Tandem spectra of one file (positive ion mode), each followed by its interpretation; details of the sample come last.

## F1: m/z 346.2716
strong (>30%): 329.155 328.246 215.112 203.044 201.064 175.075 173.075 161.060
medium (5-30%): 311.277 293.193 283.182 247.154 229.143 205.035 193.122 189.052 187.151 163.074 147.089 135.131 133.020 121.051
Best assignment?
Ion formula probably C22H36NO2+. Much of the strong signal is not assigned to this ion. Observed at 19.1 min.

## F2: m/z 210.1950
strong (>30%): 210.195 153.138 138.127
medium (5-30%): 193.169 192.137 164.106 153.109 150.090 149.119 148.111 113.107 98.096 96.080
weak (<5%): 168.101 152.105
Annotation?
Likely formula C12H23N3 ([M+H]+, ion C12H24N3+). Confidence 0.84. Observed at 19.1 min.
Peak formulas, by exact mass: 210.195 C12H24N3+ precursor; 193.169 C12H21N2+ (NH3 lost); 153.138 C9H17N2+ (C3H7N lost); 149.119 C10H15N+•; 138.127 C9H16N+ (C3H8N2 lost); 113.107 C6H13N2+ (C6H11N lost); 98.096 C6H12N+; 96.080 C6H10N+

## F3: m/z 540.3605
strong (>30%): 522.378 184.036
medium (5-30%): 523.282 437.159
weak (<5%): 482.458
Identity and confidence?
Ion formula probably C26H55NO8P+. A better scan would help confirm this. Much of the strong signal is not assigned to this ion. Observed at 19.4 min.

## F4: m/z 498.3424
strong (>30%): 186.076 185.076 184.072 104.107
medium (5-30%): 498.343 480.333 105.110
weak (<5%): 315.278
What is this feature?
Ion formula probably C24H51NO7P+. The selected precursor is its M+2 isotope peak. Confidence 0.79. Observed at 18.4 min.

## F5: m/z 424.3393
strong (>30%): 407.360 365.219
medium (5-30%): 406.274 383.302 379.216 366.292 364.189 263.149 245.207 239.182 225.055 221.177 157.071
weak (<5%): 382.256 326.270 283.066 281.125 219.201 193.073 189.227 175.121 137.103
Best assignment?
Ion formula probably C25H46NO4+. A better scan would help confirm this. Much of the strong signal is not assigned to this ion. Observed at 17.9 min.

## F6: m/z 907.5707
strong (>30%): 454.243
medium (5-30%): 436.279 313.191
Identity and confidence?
The ion is C42H89N2O14P2+. A better scan would help confirm this. Confidence 0.98. Observed at 19.0 min.
Peak formulas, by exact mass: 436.279 C21H43NO6P+

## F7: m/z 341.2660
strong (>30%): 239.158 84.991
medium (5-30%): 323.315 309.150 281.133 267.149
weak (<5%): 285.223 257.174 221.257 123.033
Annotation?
The ion is C20H37O4+. A better scan would help confirm this. Much of the strong signal is not assigned to this ion. Observed at 18.2 min.

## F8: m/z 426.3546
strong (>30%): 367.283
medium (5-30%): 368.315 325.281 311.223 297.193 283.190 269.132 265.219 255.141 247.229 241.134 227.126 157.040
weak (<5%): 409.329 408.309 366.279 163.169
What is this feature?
Ion formula probably C25H48NO4+. Confidence 0.77. Observed at 19.1 min.
Peak formulas, by exact mass: 368.315 C22H42NO3+ (C3H6O lost); 367.283 C22H39O4+ (C3H9N lost); 247.229 C17H29N+•; 227.126 C12H19O4+

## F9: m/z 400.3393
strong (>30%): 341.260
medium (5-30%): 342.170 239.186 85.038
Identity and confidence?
Ion formula probably C23H46NO4+. A better scan would help confirm this. Much of the strong signal is not assigned to this ion. Observed at 19.0 min.

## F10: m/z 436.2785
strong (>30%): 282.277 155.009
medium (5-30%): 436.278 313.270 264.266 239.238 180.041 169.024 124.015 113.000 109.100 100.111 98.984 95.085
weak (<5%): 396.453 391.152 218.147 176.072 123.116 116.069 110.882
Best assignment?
Tentatively the lipid LPE O-16:2 (C21H42NO6P, [M+H]+). Confidence 0.66. Observed at 18.9 min.
Peak formulas, by exact mass: 436.278 C21H43NO6P+ precursor; 282.277 C18H36NO+; 264.266 C18H34N+; 180.041 C5H11NO4P+; 169.024 C4H10O5P+; 155.009 C3H8O5P+; 124.015 C2H7NO3P+; 113.000 CH6O4P+; 109.100 C8H13+; 100.111 C6H14N+; 98.984 H4O4P+; 95.085 C7H11+

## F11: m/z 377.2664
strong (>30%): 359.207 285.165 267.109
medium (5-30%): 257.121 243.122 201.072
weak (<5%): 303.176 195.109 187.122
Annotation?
The ion is C23H37O4+. A better scan would help confirm this. Much of the strong signal is not assigned to this ion. Observed at 18.1 min.

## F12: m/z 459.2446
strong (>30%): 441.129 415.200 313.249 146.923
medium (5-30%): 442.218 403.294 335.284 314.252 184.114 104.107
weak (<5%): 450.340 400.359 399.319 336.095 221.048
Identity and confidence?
Ion formula probably C21H41NaO7P+. A better scan would help confirm this. Observed at 18.7 min.

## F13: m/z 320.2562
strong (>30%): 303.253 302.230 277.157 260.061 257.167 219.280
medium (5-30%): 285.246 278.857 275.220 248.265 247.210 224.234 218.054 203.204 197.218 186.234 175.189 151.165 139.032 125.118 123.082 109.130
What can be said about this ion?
Ion formula probably C20H34NO2+. Much of the strong signal is not assigned to this ion. Observed at 18.1 min.

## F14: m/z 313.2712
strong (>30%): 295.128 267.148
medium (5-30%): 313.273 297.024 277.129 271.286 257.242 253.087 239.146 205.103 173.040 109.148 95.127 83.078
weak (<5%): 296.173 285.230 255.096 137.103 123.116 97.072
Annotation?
The ion is C19H37O3+. A better scan would help confirm this. Much of the strong signal is not assigned to this ion. Observed at 18.3 min.

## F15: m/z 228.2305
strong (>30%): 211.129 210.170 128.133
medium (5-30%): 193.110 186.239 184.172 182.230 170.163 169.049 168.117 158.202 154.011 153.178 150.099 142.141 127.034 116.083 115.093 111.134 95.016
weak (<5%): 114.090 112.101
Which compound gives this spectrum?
Ion formula probably C14H30NO+. Much of the strong signal is not assigned to this ion. Observed at 18.0 min.

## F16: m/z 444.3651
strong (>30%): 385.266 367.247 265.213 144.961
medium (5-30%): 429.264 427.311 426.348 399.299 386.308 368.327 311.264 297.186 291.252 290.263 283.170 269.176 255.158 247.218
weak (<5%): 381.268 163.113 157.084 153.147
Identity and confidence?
Ion formula probably C25H50NO5+. A better scan would help confirm this. Observed at 18.9 min.

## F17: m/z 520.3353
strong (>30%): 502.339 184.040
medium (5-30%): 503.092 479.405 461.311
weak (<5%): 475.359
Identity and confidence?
The ion is C26H51NO7P+. A better scan would help confirm this. Much of the strong signal is not assigned to this ion. Observed at 18.2 min.

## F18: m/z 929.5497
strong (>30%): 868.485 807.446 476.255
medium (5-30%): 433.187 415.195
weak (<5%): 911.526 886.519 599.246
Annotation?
Ion formula probably C42H88N2NaO14P2+. This ion alone may not settle the call. Confidence 0.73. Observed at 19.2 min.

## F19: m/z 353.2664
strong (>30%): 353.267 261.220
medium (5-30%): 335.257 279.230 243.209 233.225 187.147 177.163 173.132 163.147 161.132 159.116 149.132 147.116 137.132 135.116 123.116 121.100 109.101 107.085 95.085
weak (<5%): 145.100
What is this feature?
Tentatively the lipid MG 18:3 (C21H36O4, [M+H]+). Confidence 0.51. Observed at 19.2 min.
Peak formulas, by exact mass: 353.267 C21H37O4+ precursor; 335.257 C21H35O3+ (H2O lost); 279.230 C18H31O2+ (C3H6O2 lost); 261.220 C18H29O+ (C3H8O3 lost); 243.209 C18H27+; 233.225 C17H29+; 187.147 C14H19+; 177.163 C13H21+; 173.132 C13H17+; 163.147 C12H19+; 161.132 C12H17+; 159.116 C12H15+; 149.132 C11H17+; 147.116 C11H15+; 145.100 C11H13+; 137.132 C10H17+; 135.116 C10H15+; 123.116 C9H15+; 121.100 C9H13+; 109.101 C8H13+; 107.085 C8H11+; 95.085 C7H11+

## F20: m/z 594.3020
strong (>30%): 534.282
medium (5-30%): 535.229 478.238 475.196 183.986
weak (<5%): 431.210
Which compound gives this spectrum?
Losses from the precursor: C3H9N to 535.229, C2H4O2 to 534.282. Observed at 18.6 min.

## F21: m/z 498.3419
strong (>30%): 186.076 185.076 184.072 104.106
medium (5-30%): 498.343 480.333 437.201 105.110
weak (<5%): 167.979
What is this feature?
Ion formula probably C24H51NO7P+. The selected precursor is its M+2 isotope peak. Confidence 0.71. Observed at 19.4 min.

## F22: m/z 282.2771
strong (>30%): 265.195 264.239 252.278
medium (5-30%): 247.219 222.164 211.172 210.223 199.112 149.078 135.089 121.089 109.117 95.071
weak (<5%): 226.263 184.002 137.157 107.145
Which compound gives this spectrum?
Ion formula probably C18H36NO+. Much of the strong signal is not assigned to this ion. Observed at 19.3 min.

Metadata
Sample origin: Mus musculus
Method: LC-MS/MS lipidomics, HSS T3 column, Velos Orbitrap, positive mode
Material: lung
Strain: C57BL/6J
Dataset: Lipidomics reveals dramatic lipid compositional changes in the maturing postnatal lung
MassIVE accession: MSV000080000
